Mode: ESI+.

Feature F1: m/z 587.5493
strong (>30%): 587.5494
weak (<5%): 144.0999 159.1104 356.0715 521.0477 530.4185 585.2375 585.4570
Composition C36H72N2NaO2+; not identified further. Another ion of the same compound would help confirm this. Eluted at 11.4 min.

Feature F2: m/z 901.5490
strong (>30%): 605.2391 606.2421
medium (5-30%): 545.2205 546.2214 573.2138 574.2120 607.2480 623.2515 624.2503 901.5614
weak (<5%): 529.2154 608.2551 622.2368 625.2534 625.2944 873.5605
Tentatively C=Cc1c(C)c2cc3nc(c4c5[nH]c(cc6nc(cc1[nH]2)C(C=O)=C6CC)c(C)c5C(=O)C4(O)C(=O)OC)C(CCC(=O)OCC=C(C)CCCC(C)CCCC(C)CCCC(C)C)C3C or a related isomer (C55H72N4O7, [M+H]+). Likely class: Tetrapyrroles and derivatives. Estimated probability 0.52. Eluted at 11.7 min.
Peak assignments: 545.2205 = C33H29N4O4+ | 573.2138 = C34H29N4O5+ | 605.2391 = C35H33N4O6+ | 623.2515 = C35H35N4O7+
Candidates for C55H72N4O7 [M+H]+, with the chance of each: 0.52 C=Cc1c(C)c2cc3nc(c4c5[nH]c(cc6nc(cc1[nH]2)C(C=O)=C6CC)c(C)c5C(=O)C4(O)C(=O)OC)C(CCC(=O)OCC=C(C)CCCC(C)CCCC(C)CCCC(C)C)C3C | 0.48 not listed

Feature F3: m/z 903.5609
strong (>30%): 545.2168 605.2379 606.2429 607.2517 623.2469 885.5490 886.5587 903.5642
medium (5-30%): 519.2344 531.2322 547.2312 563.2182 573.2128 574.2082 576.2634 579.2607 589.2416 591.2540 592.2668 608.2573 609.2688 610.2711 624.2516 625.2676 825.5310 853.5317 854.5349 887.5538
Ion formula probably C55H75N4O7+. Estimated probability 0.51. Eluted at 11.1 min.
Peak assignments: 545.2168 = C33H29N4O4+ | 563.2182 = C34H31N2O6+ | 573.2128 = C36H31NO6+• | 579.2607 = C34H35N4O5+ | 589.2416 = C35H33N4O5+ | 592.2668 = C37H38NO6+ | 605.2379 = C35H33N4O6+ | 607.2517 = C35H35N4O6+ | 609.2688 = C35H37N4O6+ | 623.2469 = C35H35N4O7+ | 625.2676 = C35H37N4O7+ | 825.5310 = C53H69N4O4+ | 885.5490 = C55H73N4O6+ | 886.5587 = C55H74N4O6+• | 903.5642 = C55H75N4O7+ (precursor)
Candidates for C55H74N4O7 [M+H]+, with the chance of each: 0.10 C=Cc1c(C)c2cc3nc(c4c5[nH]c(cc6nc(cc1[nH]2)C(C=O)=C6CC)c(C)c5C(=O)C4(O)C(=O)OC)C(CCC(=O)OCCC(C)CCCC(C)CCCC(C)CCCC(C)C)C3C (in silico) | 0.90 not listed

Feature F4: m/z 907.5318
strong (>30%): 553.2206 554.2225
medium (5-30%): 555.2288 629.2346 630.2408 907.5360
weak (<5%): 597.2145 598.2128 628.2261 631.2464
Ion formula probably C55H72N4NaO6+. Estimated probability 0.51. Eluted at 11.4 min.
Peak assignments: 629.2346 = C35H34N4NaO6+ | 907.5360 = C55H72N4NaO6+ (precursor)
Candidates for C55H72N4O6 [M+Na]+, with the chance of each: 0.13 Pheophytin-b, C=Cc1c(C)c2cc3nc(c4c5[nH]c(cc6nc(cc1[nH]2)C(C=O)=C6CC)c(C)c5C(=O)C4C(=O)OC)C(CCC(=O)OCC=C(C)CCCC(C)CCCC(C)CCCC(C)C)C3C | 0.87 not listed

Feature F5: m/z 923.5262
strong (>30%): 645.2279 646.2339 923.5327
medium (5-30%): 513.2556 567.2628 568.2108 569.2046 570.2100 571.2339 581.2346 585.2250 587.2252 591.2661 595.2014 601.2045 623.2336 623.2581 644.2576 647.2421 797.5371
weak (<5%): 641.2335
Likely formula C55H72N4O7 ([M+Na]+, ion C55H72N4NaO7+). Eluted at 11.8 min.

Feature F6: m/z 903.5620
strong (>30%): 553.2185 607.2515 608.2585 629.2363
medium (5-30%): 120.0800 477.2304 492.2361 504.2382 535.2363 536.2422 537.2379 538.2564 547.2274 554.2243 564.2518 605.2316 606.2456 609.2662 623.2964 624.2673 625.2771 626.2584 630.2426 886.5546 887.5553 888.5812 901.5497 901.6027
Ion formula probably C55H75N4O7+. Likely class: Tetrapyrroles and derivatives. A better scan would help confirm this. Estimated probability 0.72. Eluted at 11.6 min.
Peak assignments: 120.0800 = C8H10N+ | 504.2382 = C30H34NO6+ | 535.2363 = C32H31N4O4+ | 536.2422 = C34H34NO5+ | 537.2379 = C33H33N2O5+ | 553.2185 = C32H31N3O6+• | 606.2456 = C37H36NO7+ | 607.2515 = C35H35N4O6+ | 624.2673 = C36H38N3O7+ | 625.2771 = C36H39N3O7+•

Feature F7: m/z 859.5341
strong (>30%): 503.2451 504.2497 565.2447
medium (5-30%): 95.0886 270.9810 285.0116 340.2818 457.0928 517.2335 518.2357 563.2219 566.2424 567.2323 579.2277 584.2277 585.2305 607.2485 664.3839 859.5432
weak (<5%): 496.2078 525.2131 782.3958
Likely formula C53H70N4O6 ([M+H]+, ion C53H71N4O6+). A better scan would help confirm this. Estimated probability 0.73. Eluted at 11.8 min.
Peak assignments: 517.2335 = C30H33N2O6+ | 525.2131 = C30H29N4O5+ | 565.2447 = C33H33N4O5+ | 859.5432 = C53H71N4O6+ (precursor)

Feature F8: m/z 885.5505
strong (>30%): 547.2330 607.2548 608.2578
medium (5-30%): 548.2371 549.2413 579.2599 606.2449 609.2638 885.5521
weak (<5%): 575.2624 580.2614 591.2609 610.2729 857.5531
Likely formula C55H72N4O6 ([M+H]+, ion C55H73N4O6+). Likely class: Tetrapyrroles and derivatives. Estimated probability 0.90. Eluted at 11.4 min.
Peak assignments: 547.2330 = C33H31N4O4+ | 579.2599 = C34H35N4O5+ | 606.2449 = C35H34N4O6+• | 607.2548 = C35H35N4O6+ | 857.5531 = C54H73N4O5+ | 885.5521 = C55H73N4O6+ (precursor)
Candidates for C55H72N4O6 [M+H]+, with the chance of each: 0.30 C=CC1=C(C)C2=NC1=CC1=NC(=C(CC)C1=CO)C=c1[nH]c3c(c1C)C(=O)C(C(=O)OC)C=3C1=NC(=C2)C(C)C1CCC(=O)OCC=C(C)CCCC(C)CCCC(C)CCCC(C)C | 0.07 C=CC1=C(C)C2=NC1=CC1=NC(=CC3=NC4=C(C5=NC(=C2)C(C)C5CCC(=O)OCC=C(C)CCCC(C)CCCC(C)CCCC(C)C)C(O)(C(=O)OC)C(=O)C4=C3C)C(CC)=C1C | 0.04 C=CC1=C2C=C3N=C(C=c4[nH]c5c(c4C)C(=O)C(C(=O)OC)C=5C4=NC(=CC(=N2)C1=CO)C(C)C4CCC(=O)OCC=C(C)CCCC(C)CCCC(C)CCCC(C)C)C(CC)=C3C | 0.59 not listed

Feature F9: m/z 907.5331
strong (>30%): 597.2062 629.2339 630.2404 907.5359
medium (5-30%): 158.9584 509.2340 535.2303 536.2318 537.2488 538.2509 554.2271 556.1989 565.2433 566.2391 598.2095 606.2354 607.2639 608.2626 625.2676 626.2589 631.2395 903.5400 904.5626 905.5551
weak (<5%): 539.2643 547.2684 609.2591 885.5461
Ion formula probably C55H72N4NaO6+. Estimated probability 0.56. Eluted at 12.0 min.
Peak assignments: 535.2303 = C30H32N4NaO4+ | 538.2509 = C36H32N3O2+ | 566.2391 = C35H33N3NaO3+ | 598.2095 = C35H31N2NaO6+• | 606.2354 = C37H33N3NaO4+ | 609.2591 = C39H38NaO5+ | 626.2589 = C37H37N3NaO5+ | 629.2339 = C35H34N4NaO6+ | 907.5359 = C55H72N4NaO6+ (precursor)
Candidates for C55H72N4O6 [M+Na]+, with the chance of each: 0.12 C=CC1=C(C)C2=NC1=CC1=NC(=C(CC)C1=CO)C=c1[nH]c3c(c1C)C(=O)C(C(=O)OC)C=3C1=NC(=C2)C(C)C1CCC(=O)OCC=C(C)CCCC(C)CCCC(C)CCCC(C)C | 0.05 CCC1=C(C)C2=NC1=CC1=NC3=C(C4=NC(=CC5=NC(=C2)C(C(C)=O)=C5C)C(C)C4CCC(=O)OCC=C(C)CCCC(C)CCCC(C)CCCC(C)C)C(C(=O)OC)C(=O)C3=C1C (in silico) | 0.05 C=CC1=C2C=C3N=C(C=c4[nH]c5c(c4C)C(=O)C(C(=O)OC)C=5C4=NC(=CC(=N2)C1=CO)C(C)C4CCC(=O)OCC=C(C)CCCC(C)CCCC(C)CCCC(C)C)C(CC)=C3C | 0.78 not listed

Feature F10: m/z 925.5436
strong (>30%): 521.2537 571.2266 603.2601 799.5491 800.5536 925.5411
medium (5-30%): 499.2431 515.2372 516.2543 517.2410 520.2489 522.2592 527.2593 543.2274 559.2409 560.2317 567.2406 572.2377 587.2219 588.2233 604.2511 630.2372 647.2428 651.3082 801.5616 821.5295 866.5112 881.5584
Ion formula probably C55H74N4NaO7+. A better scan would help confirm this. Estimated probability 0.77. Eluted at 12.1 min.
Peak assignments: 515.2372 = C28H34N3NaO5+• | 516.2543 = C35H34NO3+ | 517.2410 = C27H34N4NaO5+ | 520.2489 = C34H34NO4+ | 527.2593 = C37H35O3+ | 571.2266 = C30H34N3NaO7+• | 881.5584 = C54H74N4NaO5+ | 925.5411 = C55H74N4NaO7+ (precursor)

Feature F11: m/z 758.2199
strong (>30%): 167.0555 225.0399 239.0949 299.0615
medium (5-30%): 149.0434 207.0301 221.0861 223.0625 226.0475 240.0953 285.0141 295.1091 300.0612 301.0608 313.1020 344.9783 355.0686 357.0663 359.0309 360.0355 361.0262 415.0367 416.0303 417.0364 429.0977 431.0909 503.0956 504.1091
Likely siloxane background ion. Estimated probability 0.95. Eluted at 11.6 min.

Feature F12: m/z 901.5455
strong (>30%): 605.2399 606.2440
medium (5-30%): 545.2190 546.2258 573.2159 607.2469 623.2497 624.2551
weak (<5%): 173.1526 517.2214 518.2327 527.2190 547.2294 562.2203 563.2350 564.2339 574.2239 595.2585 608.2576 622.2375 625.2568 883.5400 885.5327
Tentatively C=Cc1c(C)c2cc3nc(c4c5[nH]c(cc6nc(cc1[nH]2)C(C=O)=C6CC)c(C)c5C(=O)C4(O)C(=O)OC)C(CCC(=O)OCC=C(C)CCCC(C)CCCC(C)CCCC(C)C)C3C or a related isomer (C55H72N4O7, [M+H]+). Likely class: Tetrapyrroles and derivatives. Estimated probability 0.52. Eluted at 11.1 min.
Peak assignments: 545.2190 = C33H29N4O4+ | 573.2159 = C36H31NO6+• | 574.2239 = C36H32NO6+ | 605.2399 = C35H33N4O6+ | 623.2497 = C35H35N4O7+
Candidates for C55H72N4O7 [M+H]+, with the chance of each: 0.52 C=Cc1c(C)c2cc3nc(c4c5[nH]c(cc6nc(cc1[nH]2)C(C=O)=C6CC)c(C)c5C(=O)C4(O)C(=O)OC)C(CCC(=O)OCC=C(C)CCCC(C)CCCC(C)CCCC(C)C)C3C | 0.48 not listed

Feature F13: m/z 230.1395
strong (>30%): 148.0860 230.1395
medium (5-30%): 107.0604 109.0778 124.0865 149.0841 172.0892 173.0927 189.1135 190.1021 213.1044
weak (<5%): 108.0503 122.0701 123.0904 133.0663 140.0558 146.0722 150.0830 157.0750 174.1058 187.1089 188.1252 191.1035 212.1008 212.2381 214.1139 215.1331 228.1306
Likely formula C12H15N5 ([M+H]+, ion C12H16N5+). Likely class: Diazines. A better scan would help confirm this. Estimated probability 0.92. Eluted at 12.3 min.
Peak assignments: 107.0604 = C6H7N2+ | 124.0865 = C6H10N3+ | 148.0860 = C8H10N3+ | 189.1135 = C10H13N4+ | 230.1395 = C12H16N5+ (precursor)
Candidates for C12H15N5 [M+H]+, with the chance of each: 0.34 Cc1cc(Nc2cc(C)nc(C)n2)nc(C)n1 | 0.66 not listed

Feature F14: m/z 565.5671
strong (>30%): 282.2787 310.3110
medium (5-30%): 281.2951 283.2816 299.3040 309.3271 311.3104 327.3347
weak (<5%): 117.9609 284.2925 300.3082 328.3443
[M+H]+ of C36H72N2O2; probably N-[2-(hexadecanoylamino)ethyl]octadecanamide, CCCCCCCCCCCCCCCCCC(=O)NCCNC(=O)CCCCCCCCCCCCCCC or a near isomer. Likely class: Fatty Acyls. Estimated probability 0.73. Eluted at 11.4 min.
Peak assignments: 281.2951 = C18H37N2+ | 282.2787 = C18H36NO+ | 299.3040 = C18H39N2O+ | 309.3271 = C20H41N2+ | 310.3110 = C20H40NO+
Candidates for C36H72N2O2 [M+H]+, with the chance of each: 0.73 N-[2-(hexadecanoylamino)ethyl]octadecanamide, CCCCCCCCCCCCCCCCCC(=O)NCCNC(=O)CCCCCCCCCCCCCCC | 0.27 not listed

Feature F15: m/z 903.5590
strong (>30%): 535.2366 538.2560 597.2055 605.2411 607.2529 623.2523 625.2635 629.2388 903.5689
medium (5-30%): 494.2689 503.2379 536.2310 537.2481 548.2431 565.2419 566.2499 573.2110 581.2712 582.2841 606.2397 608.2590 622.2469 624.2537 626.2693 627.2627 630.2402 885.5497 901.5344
Ion formula probably C55H75N4O7+. Estimated probability 0.60. Eluted at 12.0 min.
Peak assignments: 494.2689 = C33H36NO3+ | 535.2366 = C34H33NO5+• | 536.2310 = C33H32N2O5+• | 537.2481 = C32H33N4O4+ | 548.2431 = C35H34NO5+ | 565.2419 = C33H33N4O5+ | 566.2499 = C33H34N4O5+• | 582.2841 = C36H40NO6+ | 605.2411 = C35H33N4O6+ | 607.2529 = C35H35N4O6+ | 623.2523 = C35H35N4O7+ | 625.2635 = C35H37N4O7+ | 885.5497 = C55H73N4O6+ | 903.5689 = C55H75N4O7+ (precursor)
Candidates for C55H74N4O7 [M+H]+, with the chance of each: 0.07 C=Cc1c(C)c2cc3nc(c4c5nc(cc6[nH]c(cc1[nH]2)c(C)c6CC)C(C)=C5C(=O)OC4(O)C(=O)OC)C(CCC(=O)OCC=C(C)CCCC(C)CCCC(C)CCCC(C)C)C3C | 0.05 CCC1=C(C)C2=NC1=CC1=C(C)C3=C(O)C(O)(C(=O)OC)C(=C4NC(=CC5=NC(=C2)C(C(C)=O)=C5C)C(C)C4CCC(=O)OCC=C(C)CCCC(C)CCCC(C)CCCC(C)C)C3=N1 | 0.88 not listed

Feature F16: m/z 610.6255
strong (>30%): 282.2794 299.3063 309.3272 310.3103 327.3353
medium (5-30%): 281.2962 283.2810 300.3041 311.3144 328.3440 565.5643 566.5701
Formula candidates: C38H80N3O2+ (score 0.15, explains 69%). Eluted at 11.4 min.

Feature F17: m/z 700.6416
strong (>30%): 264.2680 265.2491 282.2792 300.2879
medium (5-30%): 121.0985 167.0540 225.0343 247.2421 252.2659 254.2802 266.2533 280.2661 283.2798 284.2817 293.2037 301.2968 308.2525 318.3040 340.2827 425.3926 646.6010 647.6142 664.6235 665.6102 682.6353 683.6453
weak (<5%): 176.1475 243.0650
Likely formula C42H85NO6 ([M+H]+, ion C42H86NO6+). Likely class: Sphingolipids. Estimated probability 0.79. Eluted at 11.5 min.
Peak assignments: 167.0540 = C5H11O6+ | 247.2421 = C18H31+ | 264.2680 = C18H34N+ | 282.2792 = C18H36NO+ | 300.2879 = C18H38NO2+ | 340.2827 = C20H38NO3+ | 664.6235 = C42H82NO4+ | 665.6102 = C42H81O5+ | 682.6353 = C42H84NO5+

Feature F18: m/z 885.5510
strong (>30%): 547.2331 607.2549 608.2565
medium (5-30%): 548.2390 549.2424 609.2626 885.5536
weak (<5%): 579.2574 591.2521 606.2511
Likely formula C55H72N4O6 ([M+H]+, ion C55H73N4O6+). Likely class: Tetrapyrroles and derivatives. Estimated probability 0.90. Eluted at 12.0 min.
Peak assignments: 547.2331 = C33H31N4O4+ | 607.2549 = C35H35N4O6+ | 885.5536 = C55H73N4O6+ (precursor)
Candidates for C55H72N4O6 [M+H]+, with the chance of each: 0.30 C=CC1=C(C)C2=NC1=CC1=NC(=C(CC)C1=CO)C=c1[nH]c3c(c1C)C(=O)C(C(=O)OC)C=3C1=NC(=C2)C(C)C1CCC(=O)OCC=C(C)CCCC(C)CCCC(C)CCCC(C)C | 0.07 C=CC1=C(C)C2=NC1=CC1=NC(=CC3=NC4=C(C5=NC(=C2)C(C)C5CCC(=O)OCC=C(C)CCCC(C)CCCC(C)CCCC(C)C)C(O)(C(=O)OC)C(=O)C4=C3C)C(CC)=C1C | 0.04 C=CC1=C2C=C3N=C(C=c4[nH]c5c(c4C)C(=O)C(C(=O)OC)C=5C4=NC(=CC(=N2)C1=CO)C(C)C4CCC(=O)OCC=C(C)CCCC(C)CCCC(C)CCCC(C)C)C(CC)=C3C | 0.59 not listed

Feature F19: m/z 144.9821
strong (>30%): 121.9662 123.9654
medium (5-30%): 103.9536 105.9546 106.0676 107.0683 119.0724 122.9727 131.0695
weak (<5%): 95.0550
Likely inorganic or metal-containing ion. Estimated probability 0.80. Eluted at 12.2 min.

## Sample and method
Organism: Atta texana
Acquired on: maXis
Run details: method: C18 reversed phase LC, maXis Q-TOF, ESI positive; material: fungus garden; extract: dichloromethane-methanol (2:1); setting: fungus garden layer C
Data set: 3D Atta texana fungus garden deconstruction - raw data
